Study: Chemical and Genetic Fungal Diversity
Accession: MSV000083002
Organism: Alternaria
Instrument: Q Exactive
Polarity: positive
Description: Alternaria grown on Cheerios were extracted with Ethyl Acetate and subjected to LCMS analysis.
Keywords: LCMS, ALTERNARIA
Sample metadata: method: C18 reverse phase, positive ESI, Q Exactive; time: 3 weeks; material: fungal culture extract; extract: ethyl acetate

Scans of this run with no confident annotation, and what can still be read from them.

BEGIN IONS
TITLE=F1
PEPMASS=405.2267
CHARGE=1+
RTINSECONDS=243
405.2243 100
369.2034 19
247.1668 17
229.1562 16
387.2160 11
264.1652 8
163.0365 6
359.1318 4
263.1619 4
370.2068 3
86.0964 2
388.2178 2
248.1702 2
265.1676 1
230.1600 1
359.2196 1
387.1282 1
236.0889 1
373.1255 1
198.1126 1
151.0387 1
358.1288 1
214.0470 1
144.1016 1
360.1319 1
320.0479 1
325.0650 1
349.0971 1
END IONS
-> Losses from the precursor: H2O to 387.2160. Small ions: 86.0964 C5H12N+.

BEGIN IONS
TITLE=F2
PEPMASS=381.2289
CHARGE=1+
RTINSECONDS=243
123.0440 100 C7H7O2+
363.2163 90 C21H31O5+ (H2O lost)
345.2057 89 C21H29O4+ (2 H2O lost)
381.2261 86 precursor
327.1951 83 C21H27O3+ (3 H2O lost)
147.1168 68 C11H15+
121.1012 67 C9H13+
187.1481 67 C14H19+ (C7H14O6 lost)
145.1012 62 C11H13+
198.1125 56
221.1164 52 C13H17O3+ (C8H16O3 lost)
141.0546 50 C7H9O3+
95.0491 45 C6H7O+
205.1586 45 C14H21O+ (C7H12O5 lost)
107.0856 43 C8H11+
95.0855 41 C7H11+
81.0699 40 C6H9+
335.0545 38
133.1012 37 C10H13+
119.0855 37 C9H11+
109.1012 35 C8H13+
309.1844 33 C21H25O2+ (H8O4 lost)
363.0496 32
159.1168 31 C12H15+
125.0961 29 C8H13O+
203.1065 28 C13H15O2+ (C8H18O4 lost)
287.1644 27 C18H23O3+ (C3H10O3 lost)
123.0804 27 C8H11O+
END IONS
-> Likely formula C21H32O6 ([M+H]+, ion C21H33O6+).

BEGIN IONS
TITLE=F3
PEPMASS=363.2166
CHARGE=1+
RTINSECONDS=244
163.0731 100
177.0894 98
147.1168 97 C11H15+
345.2084 93
145.1012 93 C11H13+
168.1019 88
150.0913 85
207.0990 73
141.0546 72 C7H9O3+
223.0958 70 C12H15O4+ (C9H16O lost)
327.1952 68 C21H27O3+ (2 H2O lost)
187.1482 63 C14H19+ (C7H12O5 lost)
205.1588 58 C14H21O+ (C7H10O4 lost)
123.0440 57 C7H7O2+
259.1330 46 C16H19O3+ (C5H12O2 lost)
95.0491 45 C6H7O+
107.0855 44 C8H11+
119.0855 39 C9H11+
109.1012 39 C8H13+
195.1016 32 C11H15O3+ (C10H16O2 lost)
205.0859 32 C12H13O3+ (C9H18O2 lost)
179.0704 32 C10H11O3+ (C11H20O2 lost)
105.0699 31 C8H9+
81.0699 30 C6H9+
363.2171 29 precursor
309.1846 29 C21H25O2+ (3 H2O lost)
269.1345 27
125.0961 25 C8H13O+
END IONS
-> Composition C21H31O5+; not identified further.

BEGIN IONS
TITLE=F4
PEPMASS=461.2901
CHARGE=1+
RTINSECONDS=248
425.2684 100 C27H37O4+ (2 H2O lost)
461.2895 47 precursor
407.2579 39 C27H35O3+ (3 H2O lost)
443.2789 38 C27H39O5+ (H2O lost)
426.2718 18
311.2004 16 C21H27O2+ (C6H14O4 lost)
300.1787 13
85.0648 12 C5H9O+
389.2471 12 C27H33O2+ (H8O4 lost)
337.2159 9
113.0597 9 C6H9O2+
408.2612 8
123.0805 8 C8H11O+
444.2825 7
301.1796 7 C19H25O3+ (C8H16O3 lost)
329.2105 6 C21H29O3+ (C6H12O3 lost)
251.1760 6
283.1694 6 C19H23O2+ (C8H18O4 lost)
295.2049 5 C21H27O+ (C6H14O5 lost)
357.2058 5 C22H29O4+ (C5H12O2 lost)
299.1752 5
265.1585 5
173.0962 5 C12H13O+
313.2164 4 C21H29O2+ (C6H12O4 lost)
293.1900 4
145.1013 4
171.1167 4
349.2156 4
END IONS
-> Likely formula C27H40O6 ([M+H]+, ion C27H41O6+).

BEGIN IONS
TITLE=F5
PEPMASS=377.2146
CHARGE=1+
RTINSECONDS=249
177.0884 100 C7H9N6+
207.0989 96 C8H11N6O+ (C6H18O5 lost)
359.1465 74
163.0727 43 C6H7N6+
342.0429 28
283.1515 24 C11H19N6O3+ (C3H10O3 lost)
269.1355 19
239.1251 14
360.0536 12
179.0702 10 C10H11O3+ (C4H18N6O3 lost)
359.1852 9
360.1487 9
161.0598 8 C10H9O2+
95.0855 8 C7H11+
123.0440 8 C7H7O2+
341.1739 8
107.0856 7 C8H11+
133.1013 6 C10H13+
208.1021 6
145.1010 5
109.1012 5 C8H13+
253.1407 5
93.0700 5 C7H9+
201.1278 5
95.0491 4 C6H7O+
141.0547 4 C7H9O3+
81.0699 4 C6H9+
299.0686 4
END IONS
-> [M+H]+ of C14H28N6O6, probably COCN(CO)c1nc(N(COC)COC)nc(N(COC)COC)n1.
Possible structures for C14H28N6O6 [M+H]+ (probability): COCN(CO)c1nc(N(COC)COC)nc(N(COC)COC)n1: 0.87 | something else: 0.13

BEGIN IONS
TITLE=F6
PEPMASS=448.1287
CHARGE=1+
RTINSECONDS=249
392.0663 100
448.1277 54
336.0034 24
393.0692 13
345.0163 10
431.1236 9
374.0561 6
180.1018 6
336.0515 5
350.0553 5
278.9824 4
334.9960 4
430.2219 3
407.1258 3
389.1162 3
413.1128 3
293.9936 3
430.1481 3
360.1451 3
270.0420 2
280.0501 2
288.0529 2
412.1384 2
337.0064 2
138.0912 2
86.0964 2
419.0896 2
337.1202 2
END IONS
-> Likely metal adduct ion.

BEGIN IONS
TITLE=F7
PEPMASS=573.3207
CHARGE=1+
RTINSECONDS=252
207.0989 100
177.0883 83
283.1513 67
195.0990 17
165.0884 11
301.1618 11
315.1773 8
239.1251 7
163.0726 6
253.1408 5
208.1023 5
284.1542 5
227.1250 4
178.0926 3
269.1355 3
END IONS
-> Tentative composition C36H45O6+. Another ion of the same compound would help confirm this. Some main peaks are unassigned, so the spectrum may be mixed.

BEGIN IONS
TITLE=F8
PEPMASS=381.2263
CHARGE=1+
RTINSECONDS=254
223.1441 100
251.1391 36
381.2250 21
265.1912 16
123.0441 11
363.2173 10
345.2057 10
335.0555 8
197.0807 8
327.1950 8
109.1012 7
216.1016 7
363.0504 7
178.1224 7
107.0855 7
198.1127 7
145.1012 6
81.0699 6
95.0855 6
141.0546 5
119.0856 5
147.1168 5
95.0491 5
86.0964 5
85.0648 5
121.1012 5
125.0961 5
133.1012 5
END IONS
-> Composition C21H33O6+; not identified further. This scan alone may not settle the call. Some main peaks are unassigned, so the spectrum may be mixed.

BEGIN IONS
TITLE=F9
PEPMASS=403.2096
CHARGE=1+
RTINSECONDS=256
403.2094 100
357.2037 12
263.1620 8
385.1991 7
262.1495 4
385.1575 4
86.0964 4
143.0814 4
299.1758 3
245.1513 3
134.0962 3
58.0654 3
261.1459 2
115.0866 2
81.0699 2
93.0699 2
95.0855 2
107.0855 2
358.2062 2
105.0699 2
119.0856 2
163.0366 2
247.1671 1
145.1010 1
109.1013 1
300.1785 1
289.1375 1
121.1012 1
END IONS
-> Losses from the precursor: H2O to 385.1991, CH2O2 to 357.2037. Small ions: 145.1010 C11H13+, 143.0814 C6H11N2O2+, 134.0962 C9H12N+, 121.1012 C9H13+, 119.0856 C9H11+, 115.0866 C5H11N2O+, 109.1013 C8H13+, 107.0855 C8H11+, 105.0699 C8H9+, 95.0855 C7H11+, 93.0699 C7H9+, 86.0964 C5H12N+, 81.0699 C6H9+, 58.0654 C3H8N+. Commonly read as 86.0964 (leucine or isoleucine immonium), though other structures fit. Tentative formulas, best first: C19H27N6O4+ (85% of fragment height).

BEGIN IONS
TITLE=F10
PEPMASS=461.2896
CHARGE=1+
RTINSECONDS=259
425.2682 100 C27H37O4+ (2 H2O lost)
461.2893 85 precursor
407.2577 66 C27H35O3+ (3 H2O lost)
443.2787 42 C27H39O5+ (H2O lost)
337.2159 25
85.0648 18 C5H9O+
311.2002 18 C21H27O2+ (C6H14O4 lost)
426.2718 16
389.2473 16 C27H33O2+ (H8O4 lost)
113.0596 14 C6H9O2+
408.2611 11
123.0804 11 C8H11O+
295.2052 9 C21H27O+ (C6H14O5 lost)
283.1694 9 C19H23O2+ (C8H18O4 lost)
265.1585 9
444.2823 7
357.2055 7 C22H29O4+ (C5H12O2 lost)
313.2161 6 C21H29O2+ (C6H12O4 lost)
329.2112 6 C21H29O3+ (C6H12O3 lost)
121.0648 5 C8H9O+
95.0491 5 C6H7O+
161.0960 5 C11H13O+
67.0543 5 C5H7+
173.0960 5 C12H13O+
349.2159 5 C24H29O2+ (C3H12O4 lost)
367.2264 5 C24H31O3+ (C3H10O3 lost)
227.1431 4 C16H19O+
95.0855 4 C7H11+
END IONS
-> Likely formula C27H40O6 ([M+H]+, ion C27H41O6+).

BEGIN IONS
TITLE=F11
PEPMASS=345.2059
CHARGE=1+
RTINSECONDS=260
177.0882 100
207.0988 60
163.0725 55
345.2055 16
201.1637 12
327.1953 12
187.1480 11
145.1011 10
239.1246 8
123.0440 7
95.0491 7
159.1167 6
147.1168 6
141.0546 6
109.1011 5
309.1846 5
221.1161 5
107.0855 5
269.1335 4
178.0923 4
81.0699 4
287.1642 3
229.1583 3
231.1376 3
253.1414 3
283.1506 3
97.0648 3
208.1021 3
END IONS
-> Composition C21H29O4+; not identified further. Some main peaks are unassigned, so the spectrum may be mixed.

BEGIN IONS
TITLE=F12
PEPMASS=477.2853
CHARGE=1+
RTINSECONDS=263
441.2625 100 C27H37O5+ (2 H2O lost)
477.2866 77 precursor
423.2522 57 C27H35O4+ (3 H2O lost)
459.2720 47
185.0921 36
58.0654 29
405.2418 29 C27H33O3+ (H8O4 lost)
85.0647 26 C5H9O+
113.0596 19 C6H9O2+
442.2661 17
335.2001 13
311.2001 13 C21H27O2+ (C6H14O5 lost)
123.0803 12 C8H11O+
309.1847 11
327.1952 10 C21H27O3+ (C6H14O4 lost)
424.2555 9
387.2318 9 C27H31O2+ (H10O5 lost)
281.1535 8
459.2002 8
460.2766 8
440.2491 7
173.0960 6 C12H13O+
67.0544 6 C5H7+
373.2002 6 C22H29O5+ (C5H12O2 lost)
95.0855 6 C7H11+
149.0961 6 C10H13O+
353.2101 6
401.2316 5 C24H33O5+ (C3H8O2 lost)
END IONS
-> Composition C27H41O7+; not identified further. This scan alone may not settle the call.

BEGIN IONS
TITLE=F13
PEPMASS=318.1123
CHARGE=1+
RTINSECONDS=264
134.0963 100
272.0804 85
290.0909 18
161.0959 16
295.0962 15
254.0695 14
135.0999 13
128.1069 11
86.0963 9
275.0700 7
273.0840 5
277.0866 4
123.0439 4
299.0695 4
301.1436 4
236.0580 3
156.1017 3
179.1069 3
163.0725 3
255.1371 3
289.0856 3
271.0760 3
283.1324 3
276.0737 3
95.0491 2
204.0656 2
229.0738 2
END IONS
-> Small ions: 134.0963 C9H12N+, 128.1069 C7H14NO+, 86.0963 C5H12N+.

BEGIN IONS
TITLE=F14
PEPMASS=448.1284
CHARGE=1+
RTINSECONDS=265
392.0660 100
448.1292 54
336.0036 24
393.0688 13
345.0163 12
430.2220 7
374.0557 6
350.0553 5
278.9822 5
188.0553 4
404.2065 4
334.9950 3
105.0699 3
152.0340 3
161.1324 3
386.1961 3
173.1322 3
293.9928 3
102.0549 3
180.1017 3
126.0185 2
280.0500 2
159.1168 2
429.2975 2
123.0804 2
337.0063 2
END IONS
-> Likely metal adduct ion.

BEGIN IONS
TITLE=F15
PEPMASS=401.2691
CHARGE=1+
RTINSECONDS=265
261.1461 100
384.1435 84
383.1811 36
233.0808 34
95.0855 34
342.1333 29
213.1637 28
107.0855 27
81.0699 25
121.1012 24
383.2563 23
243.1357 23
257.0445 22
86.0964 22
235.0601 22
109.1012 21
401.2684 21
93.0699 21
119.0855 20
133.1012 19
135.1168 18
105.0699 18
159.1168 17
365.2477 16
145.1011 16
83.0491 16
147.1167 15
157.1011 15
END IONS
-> Losses from the precursor: 2 H2O to 365.2477. Small ions: 159.1168 C12H15+, 157.1011 C12H13+, 147.1167 C11H15+, 145.1011 C11H13+, 135.1168 C10H15+, 133.1012 C10H13+, 121.1012 C9H13+, 119.0855 C9H11+, 109.1012 C8H13+, 107.0855 C8H11+, 105.0699 C8H9+, 95.0855 C7H11+, 93.0699 C7H9+, 86.0964 C5H12N+, 83.0491 C5H7O+, 81.0699 C6H9+. Commonly read as 86.0964 (leucine or isoleucine immonium), though other structures fit.

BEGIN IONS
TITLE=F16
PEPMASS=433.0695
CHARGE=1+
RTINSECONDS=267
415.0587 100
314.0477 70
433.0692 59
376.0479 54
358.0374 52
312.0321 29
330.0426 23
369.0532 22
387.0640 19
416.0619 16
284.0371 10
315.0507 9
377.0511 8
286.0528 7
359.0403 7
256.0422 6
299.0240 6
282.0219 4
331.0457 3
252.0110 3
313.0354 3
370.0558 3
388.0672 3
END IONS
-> Probably not a sample metabolite as such: iron adduct ion, FeC18H21N2O7+.

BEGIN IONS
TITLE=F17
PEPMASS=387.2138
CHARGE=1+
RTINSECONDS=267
387.2137 100 precursor
247.1667 42 C14H24NaO2+ (C7H8O3 lost)
248.1701 4
376.0484 3
163.0363 3 C7H8NaO3+
369.0532 3
358.0378 3
330.0426 3
139.0729 2 C6H12NaO2+
345.1799 2
246.1544 2
312.0319 1
86.0963 1
120.0808 1
245.1512 1
346.1845 1
145.1010 1
END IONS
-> Likely formula C21H32O5 ([M+Na]+, ion C21H32NaO5+). This scan alone may not settle the call.

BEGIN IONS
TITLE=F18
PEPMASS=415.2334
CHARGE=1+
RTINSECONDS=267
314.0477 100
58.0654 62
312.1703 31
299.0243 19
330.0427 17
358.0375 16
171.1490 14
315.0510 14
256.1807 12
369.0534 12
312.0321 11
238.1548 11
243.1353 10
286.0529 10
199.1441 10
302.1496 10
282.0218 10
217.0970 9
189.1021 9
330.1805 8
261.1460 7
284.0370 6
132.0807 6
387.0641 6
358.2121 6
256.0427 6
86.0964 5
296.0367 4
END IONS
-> Composition C22H31N4O4+; not identified further. This scan alone may not settle the call.

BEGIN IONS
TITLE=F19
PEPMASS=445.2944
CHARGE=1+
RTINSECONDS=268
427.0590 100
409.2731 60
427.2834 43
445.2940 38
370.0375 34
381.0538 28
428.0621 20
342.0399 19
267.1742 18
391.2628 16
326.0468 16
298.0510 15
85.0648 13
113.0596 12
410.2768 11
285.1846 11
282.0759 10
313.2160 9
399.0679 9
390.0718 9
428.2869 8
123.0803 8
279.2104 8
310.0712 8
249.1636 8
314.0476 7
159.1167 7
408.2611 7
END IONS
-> Likely formula C27H40O5 ([M+H]+, ion C27H41O5+).
